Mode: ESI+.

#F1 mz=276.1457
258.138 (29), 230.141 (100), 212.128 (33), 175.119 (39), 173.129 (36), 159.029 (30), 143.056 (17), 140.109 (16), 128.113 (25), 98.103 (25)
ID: Ion formula C12H22NO6+; adduct and structure open. A better scan would help confirm this. Estimated probability 0.90. tR 26 s.
Annotated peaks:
230.141 = C11H20NO4+
212.128 = C11H18NO3+
159.029 = C6H7O5+

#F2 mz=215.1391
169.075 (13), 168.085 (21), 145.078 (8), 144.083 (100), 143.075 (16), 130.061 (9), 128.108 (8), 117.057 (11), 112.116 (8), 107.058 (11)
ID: Tentative formulas, best first: C10H19N2O3+ (score 0.23, explains 55%). tR 116 s.

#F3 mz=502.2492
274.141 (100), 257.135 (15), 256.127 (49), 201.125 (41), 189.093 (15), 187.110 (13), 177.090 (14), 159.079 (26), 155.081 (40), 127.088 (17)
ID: Ion formula probably C21H36N5O9+. Estimated probability 0.57. tR 131 s.
Annotated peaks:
201.125 = C9H17N2O3+
189.093 = C12H13O2+
177.090 = C11H13O2+
155.081 = C7H11N2O2+
127.088 = C6H11N2O+
Possible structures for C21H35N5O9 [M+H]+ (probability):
CC(C)CC(NC(=O)C(N)CC(=O)O)C(=O)N1CCCC1C(=O)NCC(=O)NC(C(=O)O)C(C)O (in silico) 0.12
none of these 0.88

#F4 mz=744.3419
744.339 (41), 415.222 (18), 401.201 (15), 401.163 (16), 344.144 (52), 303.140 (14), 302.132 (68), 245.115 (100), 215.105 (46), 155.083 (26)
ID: No confident match or formula. tR 132 s.

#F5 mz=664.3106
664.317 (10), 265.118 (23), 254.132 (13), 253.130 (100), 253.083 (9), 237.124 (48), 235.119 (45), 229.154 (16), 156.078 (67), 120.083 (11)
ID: Ion formula probably C26H54N3O12S2+. Another ion of the same compound would help confirm this. Estimated probability 0.53. tR 199 s.
Annotated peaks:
664.317 = C26H54N3O12S2+ precursor
265.118 = C13H17N2O4+
237.124 = C12H17N2O3+
229.154 = C11H21N2O3+
120.083 = C5H14NS+

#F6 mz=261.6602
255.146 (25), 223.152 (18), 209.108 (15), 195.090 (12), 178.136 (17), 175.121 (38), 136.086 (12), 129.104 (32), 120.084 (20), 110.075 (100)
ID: Unassigned. tR 204 s.

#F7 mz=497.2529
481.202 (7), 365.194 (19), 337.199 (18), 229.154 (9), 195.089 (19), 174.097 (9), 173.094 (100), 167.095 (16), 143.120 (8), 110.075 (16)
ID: Ion formula probably C26H41O7S+. Another ion of the same compound would help confirm this. Some main peaks are unassigned, so the spectrum may be mixed. tR 207 s.

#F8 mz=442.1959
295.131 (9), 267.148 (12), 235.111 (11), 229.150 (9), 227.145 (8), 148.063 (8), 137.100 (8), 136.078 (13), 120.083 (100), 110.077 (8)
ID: Ion formula probably C23H28N3O6+. Some main peaks are unassigned, so the spectrum may be mixed. tR 225 s.

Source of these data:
Source given for the study: animalia
Instrument: maXis
Preparation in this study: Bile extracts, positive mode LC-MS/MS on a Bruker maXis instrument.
Material: bile
Method: positive mode LC-MS/MS, maXis
Dataset: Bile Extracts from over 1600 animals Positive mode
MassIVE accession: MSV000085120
